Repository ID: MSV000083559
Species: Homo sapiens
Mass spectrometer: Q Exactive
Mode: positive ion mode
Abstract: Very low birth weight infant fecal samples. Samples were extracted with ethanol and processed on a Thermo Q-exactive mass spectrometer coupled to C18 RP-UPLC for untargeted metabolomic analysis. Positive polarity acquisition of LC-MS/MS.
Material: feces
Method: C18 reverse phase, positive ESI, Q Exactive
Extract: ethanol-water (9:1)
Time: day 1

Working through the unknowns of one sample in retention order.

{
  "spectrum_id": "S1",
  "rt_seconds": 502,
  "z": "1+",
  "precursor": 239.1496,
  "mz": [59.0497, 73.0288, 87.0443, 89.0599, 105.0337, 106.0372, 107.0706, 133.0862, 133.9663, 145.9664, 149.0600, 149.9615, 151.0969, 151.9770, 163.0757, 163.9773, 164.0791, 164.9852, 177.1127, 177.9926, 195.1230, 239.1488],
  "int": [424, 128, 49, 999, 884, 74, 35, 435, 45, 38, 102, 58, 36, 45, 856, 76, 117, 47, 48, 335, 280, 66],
  "label": ["C3H7O+", "C3H5O2+", "C4H7O2+", "C4H9O2+", "C7H5O+", "", "", "C6H13O3+", "", "", "", "", "", "", "", "", "", "", "C8H17O4+ (C2H6O2 lost)", "", "C8H19O5+ (C2H4O lost)", "precursor"]
}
Tentatively pentaethylene glycol, OCCOCCOCCOCCOCCO or a related isomer (C10H22O6, [M+H]+). Confidence 0.62.
Possible structures for C10H22O6 [M+H]+ (probability): 0.31 pentaethylene glycol, OCCOCCOCCOCCOCCO; 0.69 not listed

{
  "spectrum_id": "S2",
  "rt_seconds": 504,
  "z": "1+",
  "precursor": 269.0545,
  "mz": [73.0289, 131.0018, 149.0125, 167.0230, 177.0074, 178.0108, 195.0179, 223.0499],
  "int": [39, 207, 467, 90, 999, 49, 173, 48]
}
Likely metal adduct ion. Confidence 0.77.

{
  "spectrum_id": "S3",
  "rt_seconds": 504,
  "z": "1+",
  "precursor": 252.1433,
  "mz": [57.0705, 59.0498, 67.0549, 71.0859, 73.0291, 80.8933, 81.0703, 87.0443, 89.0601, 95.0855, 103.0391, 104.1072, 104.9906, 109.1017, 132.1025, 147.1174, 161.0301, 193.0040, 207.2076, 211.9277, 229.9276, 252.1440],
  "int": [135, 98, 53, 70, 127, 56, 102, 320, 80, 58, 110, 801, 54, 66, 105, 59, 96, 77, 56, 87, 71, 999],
  "label": ["C4H9+", "C3H7O+", "C5H7+", "C5H11+", "C3H5O2+", "", "C6H9+", "C4H7O2+", "C4H9O2+", "C7H11+", "C4H7O3+", "C5H14NO+", "", "C8H13+", "C6H14NO2+", "", "", "", "", "", "", "precursor"]
}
Tentative composition C10H22NO6+. Confidence 0.59.
Possible structures for C10H22NO6 [M]+ (probability): 0.16 C[N+](C)(C)CCOC(=O)C(O)C(O)C(O)CO (in silico); 0.84 not listed

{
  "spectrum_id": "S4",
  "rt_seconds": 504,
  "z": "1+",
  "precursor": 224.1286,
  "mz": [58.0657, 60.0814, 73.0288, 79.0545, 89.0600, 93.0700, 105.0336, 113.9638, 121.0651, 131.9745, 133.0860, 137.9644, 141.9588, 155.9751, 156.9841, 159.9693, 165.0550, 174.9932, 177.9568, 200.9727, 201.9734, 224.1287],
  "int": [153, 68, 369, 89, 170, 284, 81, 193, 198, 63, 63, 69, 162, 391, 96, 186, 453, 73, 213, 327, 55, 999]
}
Ion formula C12H18NO3+; adduct and structure open. A better scan would help confirm this.

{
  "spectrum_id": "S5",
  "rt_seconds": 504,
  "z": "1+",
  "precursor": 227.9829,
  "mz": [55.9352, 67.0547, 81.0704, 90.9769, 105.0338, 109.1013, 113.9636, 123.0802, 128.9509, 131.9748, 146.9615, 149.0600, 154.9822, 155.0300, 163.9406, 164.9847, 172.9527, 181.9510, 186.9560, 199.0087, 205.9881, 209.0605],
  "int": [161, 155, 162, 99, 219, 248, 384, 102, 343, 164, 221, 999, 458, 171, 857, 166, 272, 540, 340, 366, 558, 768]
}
Likely iron adduct ion: FeC6H8N2O4+. Confidence 0.89.

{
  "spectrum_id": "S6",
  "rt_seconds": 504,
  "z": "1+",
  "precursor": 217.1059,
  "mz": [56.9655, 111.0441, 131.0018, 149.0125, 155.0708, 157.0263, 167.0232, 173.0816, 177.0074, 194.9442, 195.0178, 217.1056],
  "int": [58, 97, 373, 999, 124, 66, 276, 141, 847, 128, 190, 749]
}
Tentative composition C10H17O5+. This spectrum alone may not be enough to confirm it. Much of the strong signal is not assigned to this ion.

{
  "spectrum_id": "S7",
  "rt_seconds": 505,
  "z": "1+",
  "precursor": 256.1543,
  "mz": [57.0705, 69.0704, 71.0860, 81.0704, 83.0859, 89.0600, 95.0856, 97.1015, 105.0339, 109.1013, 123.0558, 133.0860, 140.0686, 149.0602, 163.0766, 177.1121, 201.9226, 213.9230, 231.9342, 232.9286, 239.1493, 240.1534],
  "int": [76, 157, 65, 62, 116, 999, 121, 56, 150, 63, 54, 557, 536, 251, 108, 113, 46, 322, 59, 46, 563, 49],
  "label": ["C4H9+", "C5H9+", "C5H11+", "C6H9+", "C6H11+", "C4H9O2+", "C7H11+", "C7H13+", "C7H5O+", "C8H13+", "", "C6H13O3+", "", "", "C10H11O2+ (C3H11NO2 lost)", "C8H17O4+ (C5H5N lost)", "", "", "", "", "", ""]
}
Tentative composition C13H22NO4+. Another ion of the same compound would help confirm this. Confidence 0.76.

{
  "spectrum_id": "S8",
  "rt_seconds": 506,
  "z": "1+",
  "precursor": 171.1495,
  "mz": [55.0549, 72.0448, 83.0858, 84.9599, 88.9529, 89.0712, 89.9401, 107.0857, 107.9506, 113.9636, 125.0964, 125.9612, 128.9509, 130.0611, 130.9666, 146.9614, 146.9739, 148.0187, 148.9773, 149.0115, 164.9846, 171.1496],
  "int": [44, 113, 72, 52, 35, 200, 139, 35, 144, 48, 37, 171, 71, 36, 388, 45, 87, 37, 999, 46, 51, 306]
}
Tentative composition C9H19N2O+. Much of the strong signal is not assigned to this ion.
